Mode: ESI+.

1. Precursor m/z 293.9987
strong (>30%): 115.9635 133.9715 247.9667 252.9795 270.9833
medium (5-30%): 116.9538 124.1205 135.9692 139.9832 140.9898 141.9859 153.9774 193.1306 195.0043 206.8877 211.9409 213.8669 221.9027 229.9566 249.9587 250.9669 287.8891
Reads as inorganic or metal-containing ion. Confidence 0.65. RT 757 s.

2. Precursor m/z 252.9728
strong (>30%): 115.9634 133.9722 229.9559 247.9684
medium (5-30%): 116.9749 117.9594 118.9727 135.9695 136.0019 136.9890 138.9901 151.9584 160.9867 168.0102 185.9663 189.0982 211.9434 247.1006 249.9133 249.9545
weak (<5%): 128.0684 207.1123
Reads as inorganic or metal-containing ion. Confidence 0.80. RT 761 s.

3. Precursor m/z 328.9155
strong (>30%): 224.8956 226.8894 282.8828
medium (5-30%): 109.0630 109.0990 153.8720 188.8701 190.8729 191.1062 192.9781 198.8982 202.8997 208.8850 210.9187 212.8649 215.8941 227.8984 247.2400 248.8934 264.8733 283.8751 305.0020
Reads as inorganic or metal-containing ion. Confidence 0.65. RT 769 s.

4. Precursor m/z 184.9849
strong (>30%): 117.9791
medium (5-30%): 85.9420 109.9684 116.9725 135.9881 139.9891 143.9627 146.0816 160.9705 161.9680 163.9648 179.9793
Reads as inorganic or metal-containing ion. Confidence 0.80. RT 760 s.

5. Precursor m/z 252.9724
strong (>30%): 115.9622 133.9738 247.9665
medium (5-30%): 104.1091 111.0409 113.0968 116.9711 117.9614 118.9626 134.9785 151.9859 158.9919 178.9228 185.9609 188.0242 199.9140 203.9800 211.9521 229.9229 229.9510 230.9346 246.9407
Reads as inorganic or metal-containing ion. Confidence 0.80. RT 757 s.

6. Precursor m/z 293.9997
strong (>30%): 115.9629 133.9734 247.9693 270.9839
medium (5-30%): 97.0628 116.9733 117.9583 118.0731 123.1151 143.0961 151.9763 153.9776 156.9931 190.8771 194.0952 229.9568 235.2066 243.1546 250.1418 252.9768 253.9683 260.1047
Reads as inorganic or metal-containing ion. Confidence 0.80. RT 755 s.

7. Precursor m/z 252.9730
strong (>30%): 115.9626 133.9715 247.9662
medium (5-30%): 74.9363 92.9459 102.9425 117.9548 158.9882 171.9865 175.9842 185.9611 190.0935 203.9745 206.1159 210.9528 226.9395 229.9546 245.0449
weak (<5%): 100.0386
Reads as inorganic or metal-containing ion. Confidence 0.80. RT 755 s.

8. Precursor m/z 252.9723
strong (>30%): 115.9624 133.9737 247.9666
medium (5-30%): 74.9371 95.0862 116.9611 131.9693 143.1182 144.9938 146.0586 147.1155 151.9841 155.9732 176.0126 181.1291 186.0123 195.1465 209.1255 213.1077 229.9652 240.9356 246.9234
Reads as inorganic or metal-containing ion. Confidence 0.65. RT 756 s.

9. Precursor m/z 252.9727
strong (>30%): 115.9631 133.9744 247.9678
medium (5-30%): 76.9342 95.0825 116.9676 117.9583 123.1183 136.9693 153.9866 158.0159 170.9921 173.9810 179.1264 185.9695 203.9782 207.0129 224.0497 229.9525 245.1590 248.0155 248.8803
Reads as inorganic or metal-containing ion. Confidence 0.80. RT 759 s.

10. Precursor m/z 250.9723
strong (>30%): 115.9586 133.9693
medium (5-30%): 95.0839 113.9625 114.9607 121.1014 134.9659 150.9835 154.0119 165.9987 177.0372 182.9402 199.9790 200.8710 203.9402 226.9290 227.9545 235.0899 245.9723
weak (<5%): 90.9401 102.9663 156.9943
Reads as inorganic or metal-containing ion. Confidence 0.80. RT 771 s.

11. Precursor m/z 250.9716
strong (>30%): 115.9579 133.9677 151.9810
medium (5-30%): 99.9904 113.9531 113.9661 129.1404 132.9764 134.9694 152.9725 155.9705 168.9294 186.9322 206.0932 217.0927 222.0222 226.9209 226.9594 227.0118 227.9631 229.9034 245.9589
Reads as inorganic or metal-containing ion. Confidence 0.65. RT 777 s.

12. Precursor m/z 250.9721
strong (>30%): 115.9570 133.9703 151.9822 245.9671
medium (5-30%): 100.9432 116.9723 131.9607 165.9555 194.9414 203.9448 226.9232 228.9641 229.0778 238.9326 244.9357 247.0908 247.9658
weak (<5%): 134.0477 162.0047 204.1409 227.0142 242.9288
Reads as inorganic or metal-containing ion. Confidence 0.80. RT 773 s.

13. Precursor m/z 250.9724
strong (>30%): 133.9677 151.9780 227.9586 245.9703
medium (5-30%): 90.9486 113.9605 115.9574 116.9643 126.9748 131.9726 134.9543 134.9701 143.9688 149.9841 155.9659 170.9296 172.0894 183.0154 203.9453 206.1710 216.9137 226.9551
Reads as inorganic or metal-containing ion. Confidence 0.65. RT 774 s.

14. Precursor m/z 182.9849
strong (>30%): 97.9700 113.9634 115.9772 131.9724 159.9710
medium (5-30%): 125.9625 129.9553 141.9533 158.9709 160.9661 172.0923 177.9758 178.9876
Reads as inorganic or metal-containing ion. Confidence 0.80. RT 773 s.

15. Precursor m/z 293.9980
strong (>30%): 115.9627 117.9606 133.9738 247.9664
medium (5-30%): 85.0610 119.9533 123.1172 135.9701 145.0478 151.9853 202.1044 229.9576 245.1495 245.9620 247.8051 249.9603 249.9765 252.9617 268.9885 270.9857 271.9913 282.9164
Reads as inorganic or metal-containing ion. Confidence 0.80. RT 756 s.

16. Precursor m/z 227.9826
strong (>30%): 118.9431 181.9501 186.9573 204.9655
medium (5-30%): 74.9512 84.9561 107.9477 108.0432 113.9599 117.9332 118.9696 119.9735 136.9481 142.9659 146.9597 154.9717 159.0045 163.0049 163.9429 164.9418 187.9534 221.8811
Reads as inorganic or metal-containing ion. Confidence 0.80. RT 780 s.

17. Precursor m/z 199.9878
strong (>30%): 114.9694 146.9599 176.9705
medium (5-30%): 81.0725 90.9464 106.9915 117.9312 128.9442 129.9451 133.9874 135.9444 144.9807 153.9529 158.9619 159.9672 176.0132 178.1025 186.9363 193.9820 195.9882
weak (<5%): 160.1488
Reads as inorganic or metal-containing ion. Confidence 0.65. RT 779 s.

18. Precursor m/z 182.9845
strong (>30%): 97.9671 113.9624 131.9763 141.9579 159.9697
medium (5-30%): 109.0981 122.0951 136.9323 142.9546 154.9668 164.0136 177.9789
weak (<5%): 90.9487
Reads as inorganic or metal-containing ion. Confidence 0.80. RT 776 s.

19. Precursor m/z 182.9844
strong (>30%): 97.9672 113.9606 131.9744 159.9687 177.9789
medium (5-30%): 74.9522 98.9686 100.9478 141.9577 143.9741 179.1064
Reads as inorganic or metal-containing ion. Confidence 0.80. RT 777 s.

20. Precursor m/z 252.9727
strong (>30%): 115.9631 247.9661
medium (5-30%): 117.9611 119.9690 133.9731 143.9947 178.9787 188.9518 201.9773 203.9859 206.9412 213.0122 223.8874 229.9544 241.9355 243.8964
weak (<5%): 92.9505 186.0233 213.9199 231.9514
Reads as inorganic or metal-containing ion. Confidence 0.80. RT 760 s.

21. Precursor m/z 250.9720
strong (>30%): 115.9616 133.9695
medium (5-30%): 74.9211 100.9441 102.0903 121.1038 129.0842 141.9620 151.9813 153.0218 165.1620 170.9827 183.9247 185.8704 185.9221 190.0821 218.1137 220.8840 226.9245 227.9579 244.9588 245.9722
Reads as inorganic or metal-containing ion. Confidence 0.65. RT 762 s.

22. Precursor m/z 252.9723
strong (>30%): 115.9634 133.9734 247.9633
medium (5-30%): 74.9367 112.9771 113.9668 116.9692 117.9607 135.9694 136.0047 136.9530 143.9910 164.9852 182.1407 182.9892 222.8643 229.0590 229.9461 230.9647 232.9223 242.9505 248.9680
Reads as inorganic or metal-containing ion. Confidence 0.80. RT 758 s.

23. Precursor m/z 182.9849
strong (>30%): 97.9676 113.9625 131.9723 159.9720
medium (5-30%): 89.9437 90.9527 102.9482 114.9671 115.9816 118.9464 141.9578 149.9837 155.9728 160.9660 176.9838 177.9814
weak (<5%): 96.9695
Reads as inorganic or metal-containing ion. Confidence 0.80. RT 775 s.

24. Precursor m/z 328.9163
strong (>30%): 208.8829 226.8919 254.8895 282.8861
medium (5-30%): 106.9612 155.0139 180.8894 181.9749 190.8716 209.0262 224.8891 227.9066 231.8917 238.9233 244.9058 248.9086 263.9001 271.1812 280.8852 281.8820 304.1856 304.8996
Reads as inorganic or metal-containing ion. Confidence 0.65. RT 771 s.

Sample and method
Species: Homo sapiens
Instrument: maXis
Preparation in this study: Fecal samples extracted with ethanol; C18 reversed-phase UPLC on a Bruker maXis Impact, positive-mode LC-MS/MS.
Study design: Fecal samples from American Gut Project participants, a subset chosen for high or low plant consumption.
Material: feces
Extract: ethanol
Method: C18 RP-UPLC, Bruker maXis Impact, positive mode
Project: AGP high/low plant consumption subset
